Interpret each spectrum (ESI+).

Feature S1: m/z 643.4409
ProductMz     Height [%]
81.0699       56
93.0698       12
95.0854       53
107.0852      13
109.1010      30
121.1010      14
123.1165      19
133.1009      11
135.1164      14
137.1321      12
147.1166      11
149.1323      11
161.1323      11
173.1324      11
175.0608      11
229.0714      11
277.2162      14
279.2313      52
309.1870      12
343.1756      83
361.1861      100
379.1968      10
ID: Low-mass fragments fit 173.1324 C13H17+, 161.1323 C12H17+, 149.1323 C11H17+, 147.1166 C11H15+, 137.1321 C10H17+, 135.1164 C10H15+, 133.1009 C10H13+, 123.1165 C9H15+, 121.1010 C9H13+, 109.1010 C8H13+, 107.0852 C8H11+, 95.0854 C7H11+, 93.0698 C7H9+, 81.0699 C6H9+. Candidate ion formulas, none certain: C36H59N4O6+ 0.36. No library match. It comes off at 7.9 min.

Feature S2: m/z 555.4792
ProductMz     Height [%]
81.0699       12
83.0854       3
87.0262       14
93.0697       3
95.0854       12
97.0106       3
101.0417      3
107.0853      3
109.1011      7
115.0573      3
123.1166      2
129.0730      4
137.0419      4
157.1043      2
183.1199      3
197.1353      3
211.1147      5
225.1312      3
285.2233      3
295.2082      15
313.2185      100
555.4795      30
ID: Low-mass fragments fit 109.1011 C8H13+, 95.0854 C7H11+, 81.0699 C6H9+. Candidate ion formulas, none certain: C34H67O3S+ 0.44. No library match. It comes off at 9.2 min.

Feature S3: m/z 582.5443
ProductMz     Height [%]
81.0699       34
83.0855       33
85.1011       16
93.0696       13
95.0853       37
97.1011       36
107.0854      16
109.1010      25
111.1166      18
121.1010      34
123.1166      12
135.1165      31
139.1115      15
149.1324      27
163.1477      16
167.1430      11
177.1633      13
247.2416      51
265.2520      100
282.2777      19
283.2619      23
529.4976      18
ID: Tentatively 7-[(Z)-icos-11-enoyl]oxyhexadecanoic acid, CCCCCCCCC=CCCCCCCCCCC(=O)OC(CCCCCCCCC)CCCCCC(=O)O or a related isomer (C36H68O4, [M+NH4]+). Likely class: Fatty Acyls. (p = 0.51). It comes off at 9.5 min.
Assigned peaks: 529.4976: C36H65O2+ (2 H2O + NH3 lost); 283.2619: C18H35O2+; 282.2777: C18H36NO+; 265.2520: C18H33O+; 247.2416: C18H31+; 177.1633: C13H21+; 167.1430: C11H19O+; 163.1477: C12H19+; 149.1324: C11H17+; 139.1115: C9H15O+; 135.1165: C10H15+; 123.1166: C9H15+; 121.1010: C9H13+; 111.1166: C8H15+; 109.1010: C8H13+; 107.0854: C8H11+; 97.1011: C7H13+; 95.0853: C7H11+; 93.0696: C7H9+; 85.1011: C6H13+; 83.0855: C6H11+; 81.0699: C6H9+

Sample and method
Sample origin: Homo sapiens
Mass spectrometer: Q Exactive
Study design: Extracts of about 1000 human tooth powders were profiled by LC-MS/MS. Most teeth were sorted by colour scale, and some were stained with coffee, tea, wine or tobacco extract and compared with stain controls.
Material: tooth powder
Extract: methanol-water (1:1)
Method: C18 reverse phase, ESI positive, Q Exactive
Clinical group: no disease reported
Project: phase2 1000 teeth
Keywords: Teeth, Stains
